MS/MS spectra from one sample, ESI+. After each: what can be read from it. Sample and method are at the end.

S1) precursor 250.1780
86.0612 4 C4H8NO+
95.0864 3 C7H11+
107.0867 4 C8H11+
111.0452 2 C6H7O2+
123.0810 5 C8H11O+
126.8363 2
133.0666 3
145.1022 2 C11H13+
163.1142 2
215.9463 2
226.9578 2
242.8002 2
250.1773 100 C13H25NNaO2+ (precursor)
ID: Tentatively 13-aminotridec-8-enoic acid, NCCCCC=CCCCCCCC(=O)O or a related isomer (C13H25NO2, [M+Na]+). Likely class: Fatty Acyls. Another ion of the same compound would help confirm this. RT 4.2 min.

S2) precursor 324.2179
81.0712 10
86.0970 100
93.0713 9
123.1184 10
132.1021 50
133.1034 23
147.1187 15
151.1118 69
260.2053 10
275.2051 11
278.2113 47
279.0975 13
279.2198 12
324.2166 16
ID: Candidate ion formulas, none certain: C18H30NO4+ (50% of fragment height). If right, neutral C18H29NO4, [M+H]+. Assuming C18H30NO4+: main product ions: 278.2113 C17H28NO2+, 151.1118 C10H15O+, 132.1021 C6H14NO2+, 86.0970 C5H12N+. RT 4.2 min.

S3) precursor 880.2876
109.0287 16 C6H5O2+
127.0391 8 C6H7O3+
145.0284 15 C9H5O2+
169.0494 16 C8H9O4+
177.0546 100 C10H9O3+
178.0579 11
345.0966 8 C18H17O7+
ID: Tentatively COc1cc(C=CC(=O)OCC2OC(COC(C)=O)(OC3OC(COC(C)=O)C(O)C(OC(C)=O)C3OC(C)=O)C(OC(=O)C=Cc3ccc(O)c(OC)c3)C2O)ccc1O or a related isomer (C40H46O21, [M+NH4]+). Likely class: Carboxylic acids and derivatives. RT 4.2 min.
Possible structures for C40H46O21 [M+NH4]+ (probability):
- COc1cc(C=CC(=O)OCC2OC(COC(C)=O)(OC3OC(COC(C)=O)C(OC(C)=O)C(O)C3OC(C)=O)C(OC(=O)C=Cc3ccc(O)c(OC)c3)C2O)ccc1O, p=30%
- COc1cc(C=CC(=O)OCC2OC(COC(C)=O)(OC3OC(COC(C)=O)C(O)C(OC(C)=O)C3OC(C)=O)C(OC(=O)C=Cc3ccc(O)c(OC)c3)C2O)ccc1O, p=19%
- COc1cc(C=CC(=O)OCC2OC(COC(C)=O)(OC3OC(COC(C)=O)C(OC(C)=O)C(OC(C)=O)C3O)C(OC(=O)C=Cc3ccc(O)c(OC)c3)C2O)ccc1O, p=9%
- none of these, p=42%

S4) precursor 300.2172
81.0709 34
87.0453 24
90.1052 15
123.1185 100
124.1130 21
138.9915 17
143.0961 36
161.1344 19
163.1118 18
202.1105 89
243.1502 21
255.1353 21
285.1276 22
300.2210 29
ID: Best ion formula, uncertain: C16H30NO4+. This scan alone may not settle the call. RT 4.2 min.

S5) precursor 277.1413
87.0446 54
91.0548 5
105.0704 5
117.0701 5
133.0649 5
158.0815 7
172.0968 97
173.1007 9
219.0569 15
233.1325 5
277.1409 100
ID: Best ion formula, uncertain: C14H22NaO4+. Another ion of the same compound would help confirm this. RT 4.2 min.

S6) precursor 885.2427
145.0307 11
149.0222 3 C6H6NaO3+
177.0546 37 C10H9O3+
199.0387 9 C12H7O3+
288.0826 3
329.0884 4 C14H17O9+
343.0785 58 C16H16NaO7+
344.0881 10 C16H17NaO7+•
362.9016 3
579.1607 8
597.1685 4 C23H33O18+
613.0031 3
845.7870 3
885.2413 100 C40H46NaO21+ (precursor)
ID: Tentatively COc1cc(C=CC(=O)OCC2OC(COC(C)=O)(OC3OC(COC(C)=O)C(O)C(OC(C)=O)C3OC(C)=O)C(OC(=O)C=Cc3ccc(O)c(OC)c3)C2O)ccc1O or a related isomer (C40H46O21, [M+Na]+). Likely class: Carboxylic acids and derivatives. RT 4.2 min.
Possible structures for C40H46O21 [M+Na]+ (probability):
- COc1cc(C=CC(=O)OCC2OC(COC(C)=O)(OC3OC(COC(C)=O)C(OC(C)=O)C(O)C3OC(C)=O)C(OC(=O)C=Cc3ccc(O)c(OC)c3)C2O)ccc1O, p=30%
- COc1cc(C=CC(=O)OCC2OC(COC(C)=O)(OC3OC(COC(C)=O)C(O)C(OC(C)=O)C3OC(C)=O)C(OC(=O)C=Cc3ccc(O)c(OC)c3)C2O)ccc1O, p=19%
- COc1cc(C=CC(=O)OCC2OC(COC(C)=O)(OC3OC(COC(C)=O)C(OC(C)=O)C(OC(C)=O)C3O)C(OC(=O)C=Cc3ccc(O)c(OC)c3)C2O)ccc1O, p=12%
- COc1cc(C=CC(=O)OCC2OC(CO)(OC3OC(COC(C)=O)C(OC(C)=O)C(OC(C)=O)C3OC(C)=O)C(OC(=O)C=Cc3ccc(O)c(OC)c3)C2O)ccc1O, p=6%
- none of these, p=33%

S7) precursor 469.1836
133.0649 49 C9H9O+
134.0683 5
319.1149 18 C15H20NaO6+
320.1184 3
469.1832 100 C24H30NaO8+ (precursor)
ID: Best ion formula, uncertain: C24H30NaO8+. RT 4.3 min.

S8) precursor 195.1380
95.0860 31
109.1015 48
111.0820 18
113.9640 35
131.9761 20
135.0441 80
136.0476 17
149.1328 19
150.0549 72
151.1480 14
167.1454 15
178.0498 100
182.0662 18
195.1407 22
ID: Ion C12H19O2+, likely [M+H]+ of C12H18O2; structure open. Much of the strong signal is not assigned to this ion. RT 4.3 min.

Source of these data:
Organism or sample type: Zea mays
Acquired on: Q-Exactive
Health: infected
Method: Q-Exactive LC-MS/MS
Project: 3D-Maize I
Tags: Maize, Metabolomics, LC-MS/MS
